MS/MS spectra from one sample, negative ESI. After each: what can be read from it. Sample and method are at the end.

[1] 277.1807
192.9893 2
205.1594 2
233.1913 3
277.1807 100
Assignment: Losses from the precursor: CO2 to 233.1913. Ion C17H25O3-, likely [M-H]- of C17H26O3; structure open. Confidence 0.90.

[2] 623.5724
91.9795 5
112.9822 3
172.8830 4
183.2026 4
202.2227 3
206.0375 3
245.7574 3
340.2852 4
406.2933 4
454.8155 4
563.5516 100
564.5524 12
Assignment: Losses from the precursor: C2H4O2 to 563.5516. Ranked ion formulas (unconfirmed): C38H75N2O4- (score 0.26, explains 42%).

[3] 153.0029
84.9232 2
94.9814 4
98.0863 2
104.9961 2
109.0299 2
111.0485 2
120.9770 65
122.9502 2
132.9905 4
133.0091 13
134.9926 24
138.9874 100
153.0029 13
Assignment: Reads as inorganic or metal-containing ion. Confidence 0.80.

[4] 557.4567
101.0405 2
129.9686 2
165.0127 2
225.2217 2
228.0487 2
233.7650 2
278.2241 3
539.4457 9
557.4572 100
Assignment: Losses from the precursor: H2O to 539.4457. Best ion formula, uncertain: C36H61O4-. Confidence 0.83.

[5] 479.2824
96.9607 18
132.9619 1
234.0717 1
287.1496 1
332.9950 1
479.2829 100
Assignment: Best ion formula, uncertain: C27H43O5S-. Likely class: Steroids and steroid derivatives. Confidence 0.64.
Candidates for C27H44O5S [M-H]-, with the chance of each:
CC(C)CCCC(C)C1CCC2C3C(=O)C=C4CC(OS(=O)(=O)O)CCC4(C)C3CCC12C: 0.28
C=C1CCC(OS(=O)(=O)O)CC1=CC=C1CCCC2(C)C1CCC2C(C)CCCC(C)(C)O: 0.07
other: 0.65

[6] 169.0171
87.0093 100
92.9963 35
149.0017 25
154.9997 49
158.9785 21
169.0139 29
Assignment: Ion C7H5O5-, likely [M-H]- of C7H6O5; structure open.

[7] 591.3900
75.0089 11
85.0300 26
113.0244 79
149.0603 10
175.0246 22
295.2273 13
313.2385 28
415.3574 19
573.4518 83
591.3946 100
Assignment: Losses from the precursor: C6H8O6 to 415.3574. Best ion formula, uncertain: C34H55O8-. Confidence 0.68.

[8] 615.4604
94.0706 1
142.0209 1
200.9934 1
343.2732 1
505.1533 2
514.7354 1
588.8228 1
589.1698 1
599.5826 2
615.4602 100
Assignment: Composition C36H64NaO6-; not identified further. Another ion of the same compound would help confirm this.

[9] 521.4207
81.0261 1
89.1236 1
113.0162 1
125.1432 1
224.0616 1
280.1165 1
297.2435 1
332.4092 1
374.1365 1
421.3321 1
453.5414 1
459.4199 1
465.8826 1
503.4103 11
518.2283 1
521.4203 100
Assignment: Losses from the precursor: H2O to 503.4103. Ion C32H57O5-, likely [M-H]- of C32H58O5; structure open. Confidence 0.89.

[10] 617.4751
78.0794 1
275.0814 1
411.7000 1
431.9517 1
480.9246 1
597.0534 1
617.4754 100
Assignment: Composition C36H66NaO6-; not identified further. Another ion of the same compound would help confirm this.

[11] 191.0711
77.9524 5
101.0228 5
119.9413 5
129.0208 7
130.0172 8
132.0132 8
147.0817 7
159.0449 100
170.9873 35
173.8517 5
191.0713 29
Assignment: Losses from the precursor: CH4O to 159.0449. Ion C11H11O3-, likely [M-H]- of C11H12O3; structure open. Confidence 0.77.
Candidates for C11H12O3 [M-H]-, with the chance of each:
8-hydroxy-4-methoxy-3,4-dihydro-2H-naphthalen-1-one, COC1CCC(=O)c2c(O)cccc21: 0.12
methyl 3-(4-methylphenyl)-3-oxopropanoate, COC(=O)CC(=O)c1ccc(C)cc1: 0.05
5-hydroxy-4-methoxy-3,4-dihydro-2H-naphthalen-1-one, COC1CCC(=O)c2cccc(O)c21: 0.03
other: 0.80

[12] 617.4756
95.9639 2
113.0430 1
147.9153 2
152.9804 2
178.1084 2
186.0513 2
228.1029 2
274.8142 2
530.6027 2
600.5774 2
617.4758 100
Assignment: Composition C36H66NaO6-; not identified further. Another ion of the same compound would help confirm this.

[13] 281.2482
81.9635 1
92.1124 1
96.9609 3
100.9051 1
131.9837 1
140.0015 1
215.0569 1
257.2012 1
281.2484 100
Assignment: Composition C18H33O2-; not identified further.

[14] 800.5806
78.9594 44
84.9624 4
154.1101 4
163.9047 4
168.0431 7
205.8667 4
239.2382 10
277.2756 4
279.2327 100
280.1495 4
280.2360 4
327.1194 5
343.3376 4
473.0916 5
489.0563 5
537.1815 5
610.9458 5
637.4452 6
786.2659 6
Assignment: Probably PC O-34:3, C42H80NO7P, as [M+CH3COO]-. Confidence 0.77.

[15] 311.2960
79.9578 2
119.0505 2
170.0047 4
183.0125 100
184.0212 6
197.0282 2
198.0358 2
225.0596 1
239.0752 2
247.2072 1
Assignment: Best ion formula, uncertain: C20H39O2-. Some main peaks are unassigned, so the spectrum may be mixed.

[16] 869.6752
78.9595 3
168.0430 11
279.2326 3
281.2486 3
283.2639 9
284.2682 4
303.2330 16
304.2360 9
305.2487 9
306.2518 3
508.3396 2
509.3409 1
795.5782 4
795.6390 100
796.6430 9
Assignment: Tentatively the lipid SM 42:3;O2 (C47H91N2O6P, [M+CH3COO]-). Confidence 0.62.
